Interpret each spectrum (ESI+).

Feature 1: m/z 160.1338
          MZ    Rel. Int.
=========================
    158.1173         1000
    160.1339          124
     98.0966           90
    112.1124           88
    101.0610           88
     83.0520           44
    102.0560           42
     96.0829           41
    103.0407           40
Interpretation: Best ion formula, uncertain: C8H18NO2+. This spectrum alone may not be enough to confirm it. Eluted at 0.3 min.

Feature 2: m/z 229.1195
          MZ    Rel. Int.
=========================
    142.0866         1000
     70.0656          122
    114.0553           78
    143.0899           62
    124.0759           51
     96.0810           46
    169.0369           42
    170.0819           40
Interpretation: Likely formula C10H16N2O4 ([M+H]+, ion C10H17N2O4+). Likely class: Carboxylic acids and derivatives. Estimated probability 0.82. Eluted at 0.3 min.

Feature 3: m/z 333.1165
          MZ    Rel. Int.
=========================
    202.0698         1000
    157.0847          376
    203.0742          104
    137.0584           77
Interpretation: Best ion formula, uncertain: C12H22NaO9+. A better scan would help confirm this. Eluted at 0.7 min.

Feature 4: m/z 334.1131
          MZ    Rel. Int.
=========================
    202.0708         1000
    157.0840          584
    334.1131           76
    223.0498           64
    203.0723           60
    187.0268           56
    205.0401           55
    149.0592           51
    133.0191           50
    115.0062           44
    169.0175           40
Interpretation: Likely formula C12H17N5O5 ([M+Na]+, ion C12H17N5NaO5+). Likely class: Purine nucleosides. A better scan would help confirm this. Estimated probability 0.86. Eluted at 0.7 min.
Chance of each structure for C12H17N5O5 [M+Na]+: N2,N2-Dimethylguanosine, CN(C)c1nc2c(ncn2C2OC(CO)C(O)C2O)c(=O)[nH]1, p=0.30; CCNc1nc2c(ncn2C2OC(CO)C(O)C2O)c(=O)[nH]1, p=0.04; none of these, p=0.66

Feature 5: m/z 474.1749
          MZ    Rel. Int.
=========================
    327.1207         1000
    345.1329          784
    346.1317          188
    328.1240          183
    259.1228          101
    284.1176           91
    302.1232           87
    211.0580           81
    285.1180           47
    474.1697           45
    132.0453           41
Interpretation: [M+H]+ of C20H23N7O7, probably Folinic acid, Nc1nc(=O)c2c([nH]1)NCC(CNc1ccc(C(=O)NC(CCC(=O)O)C(=O)O)cc1)N2C=O. Estimated probability 0.74. Eluted at 1.1 min.
Chance of each structure for C20H23N7O7 [M+H]+: Folinic acid, Nc1nc(=O)c2c([nH]1)NCC(CNc1ccc(C(=O)NC(CCC(=O)O)C(=O)O)cc1)N2C=O, p=0.74; CN1C(=O)c2nc(N)nc(=O)n2CC1CNc1ccc(C(=O)NC(CCC(=O)O)C(=O)O)cc1, p=0.05; 10-Formyltetrahydrofolate, Nc1nc2c(c(=O)[nH]1)NC(CN(C=O)c1ccc(C(=O)NC(CCC(=O)O)C(=O)O)cc1)CN2, p=0.03; none of these, p=0.18

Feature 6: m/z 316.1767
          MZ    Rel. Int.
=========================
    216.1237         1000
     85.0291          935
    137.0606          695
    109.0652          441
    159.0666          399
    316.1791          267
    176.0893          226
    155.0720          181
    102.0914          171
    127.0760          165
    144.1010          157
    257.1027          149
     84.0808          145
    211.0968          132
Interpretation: A weak lead: CAR 8:2;O2, C15H25NO6, [M+H]+. Estimated probability 0.54. Eluted at 1.7 min.

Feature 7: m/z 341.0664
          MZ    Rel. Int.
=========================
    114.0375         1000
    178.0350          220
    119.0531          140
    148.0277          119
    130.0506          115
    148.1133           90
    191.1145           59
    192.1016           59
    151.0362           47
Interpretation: Tentatively Thujan-3-ol, CC(=O)NC(CSC(S)=NCCCC[S+](C)[O-])C(=O)O (C11H20N2O4S3, [M+H]+). Estimated probability 0.62. Eluted at 2.5 min.
Chance of each structure for C11H20N2O4S3 [M+H]+: Thujan-3-ol, CC(=O)NC(CSC(S)=NCCCC[S+](C)[O-])C(=O)O, p=0.62; none of these, p=0.38

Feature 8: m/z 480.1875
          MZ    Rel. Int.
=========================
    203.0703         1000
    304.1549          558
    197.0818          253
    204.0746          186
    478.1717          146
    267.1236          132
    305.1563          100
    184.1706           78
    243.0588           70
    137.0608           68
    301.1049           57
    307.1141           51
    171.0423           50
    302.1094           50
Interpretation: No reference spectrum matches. No formula scored well. Losses from the precursor: C6H8O6 to 304.1549. Small ions: 137.0608 C8H9O2+. Eluted at 3.2 min.

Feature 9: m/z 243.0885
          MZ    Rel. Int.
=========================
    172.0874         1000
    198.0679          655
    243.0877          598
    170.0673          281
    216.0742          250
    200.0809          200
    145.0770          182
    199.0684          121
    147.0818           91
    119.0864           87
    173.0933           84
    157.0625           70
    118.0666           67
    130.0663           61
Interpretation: Ion formula C11H15O6+; adduct and structure open. May be an in-source fragment. Some main peaks are unassigned, so the spectrum may be mixed. Eluted at 3.5 min.

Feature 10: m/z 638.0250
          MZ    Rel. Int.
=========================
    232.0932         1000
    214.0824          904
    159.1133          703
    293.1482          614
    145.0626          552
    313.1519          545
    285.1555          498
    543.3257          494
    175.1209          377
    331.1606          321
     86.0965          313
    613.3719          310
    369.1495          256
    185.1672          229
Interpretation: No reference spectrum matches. No formula scored well. Small ions: 86.0965 C5H12N+. Eluted at 3.6 min.

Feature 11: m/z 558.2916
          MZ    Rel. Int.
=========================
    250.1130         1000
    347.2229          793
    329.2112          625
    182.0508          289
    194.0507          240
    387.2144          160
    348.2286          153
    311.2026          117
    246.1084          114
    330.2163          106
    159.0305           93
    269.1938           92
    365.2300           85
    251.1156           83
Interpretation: Best ion formula, uncertain: C27H44NO11+. A better scan would help confirm this. Eluted at 4.1 min.

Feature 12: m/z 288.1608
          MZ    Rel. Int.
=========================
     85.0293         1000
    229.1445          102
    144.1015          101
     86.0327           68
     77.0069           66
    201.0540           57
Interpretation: Tentatively Feruperin, COc1cc(C=CC=CC(=O)N2CCCCC2)ccc1O (C17H21NO3, [M+H]+). Likely class: Phenols. A better scan would help confirm this. Estimated probability 0.61. Eluted at 4.2 min.
Chance of each structure for C17H21NO3 [M+H]+: Feruperin, COc1cc(C=CC=CC(=O)N2CCCCC2)ccc1O, p=0.61; none of these, p=0.39

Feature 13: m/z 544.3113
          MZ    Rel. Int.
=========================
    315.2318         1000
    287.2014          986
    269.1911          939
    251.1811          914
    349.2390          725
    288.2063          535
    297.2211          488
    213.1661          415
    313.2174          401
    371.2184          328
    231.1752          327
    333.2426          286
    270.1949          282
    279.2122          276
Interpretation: Best ion formula, uncertain: C27H46NO10+. A better scan would help confirm this. Estimated probability 0.54. Eluted at 4.3 min.

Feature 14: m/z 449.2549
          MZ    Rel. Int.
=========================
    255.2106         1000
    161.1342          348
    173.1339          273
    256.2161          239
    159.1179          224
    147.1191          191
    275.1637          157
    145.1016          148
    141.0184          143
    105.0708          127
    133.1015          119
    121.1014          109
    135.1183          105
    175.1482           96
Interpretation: Ion formula C25H37O7+; adduct and structure open. Eluted at 4.5 min.

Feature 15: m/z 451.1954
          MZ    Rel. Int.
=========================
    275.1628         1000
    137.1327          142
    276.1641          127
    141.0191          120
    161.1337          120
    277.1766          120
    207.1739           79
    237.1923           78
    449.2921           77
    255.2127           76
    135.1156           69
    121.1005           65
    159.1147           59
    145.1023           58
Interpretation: Best ion formula, uncertain: C21H32NaO9+. Estimated probability 0.78. Eluted at 4.5 min.

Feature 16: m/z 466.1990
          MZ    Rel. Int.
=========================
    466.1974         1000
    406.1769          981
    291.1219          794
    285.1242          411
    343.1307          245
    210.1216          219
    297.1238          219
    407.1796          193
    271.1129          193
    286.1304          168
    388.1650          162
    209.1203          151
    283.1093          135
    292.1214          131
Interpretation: Best ion formula, uncertain: C25H28N3O6+. Likely class: Tetrapyrroles and derivatives. Estimated probability 0.75. Eluted at 4.7 min.
Chance of each structure for C25H27N3O6 [M+H]+: C=CC1=C(C)C(=Cc2[nH]c(C=C3NC(=O)C(C)=C3CCC(=O)O)c(CCC(=O)O)c2C)NC1=O, p=0.30; Uroerythrin, C=CC1=C(C)C(=O)N=C1C=c1[nH]c(=Cc2[nH]c(O)c(C)c2CCC(=O)O)c(CCC(=O)O)c1C, p=0.30; none of these, p=0.40

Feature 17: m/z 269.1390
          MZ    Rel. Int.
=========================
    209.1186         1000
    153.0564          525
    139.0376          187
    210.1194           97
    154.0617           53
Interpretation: Likely formula C14H20O5 ([M+H]+, ion C14H21O5+). A better scan would help confirm this. Estimated probability 0.71. Eluted at 4.8 min.
Chance of each structure for C14H20O5 [M+H]+: CCCCCc1oc(CCC(=O)O)c(C(=O)O)c1C, p=0.29; none of these, p=0.71

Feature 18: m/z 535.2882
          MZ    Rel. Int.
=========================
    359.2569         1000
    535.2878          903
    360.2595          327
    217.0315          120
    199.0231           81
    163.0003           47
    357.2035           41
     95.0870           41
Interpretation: Ion formula C27H44NaO9+; adduct and structure open. A better scan would help confirm this. Estimated probability 0.92. Eluted at 4.8 min.

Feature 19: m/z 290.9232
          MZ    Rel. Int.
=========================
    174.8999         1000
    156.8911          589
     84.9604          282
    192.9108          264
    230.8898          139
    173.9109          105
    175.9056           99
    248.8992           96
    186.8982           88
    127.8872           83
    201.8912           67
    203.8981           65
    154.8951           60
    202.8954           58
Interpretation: Reads as inorganic or metal-containing ion. Estimated probability 0.65. Eluted at 12.3 min.

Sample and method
Organism: Homo sapiens
Acquired on: maXis
Preparation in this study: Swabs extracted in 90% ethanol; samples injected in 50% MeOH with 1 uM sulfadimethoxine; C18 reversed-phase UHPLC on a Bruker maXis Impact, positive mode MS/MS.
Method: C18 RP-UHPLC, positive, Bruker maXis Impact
Clinical group: pregnant
Treatment: before probiotic supplement
Material: urine
Title: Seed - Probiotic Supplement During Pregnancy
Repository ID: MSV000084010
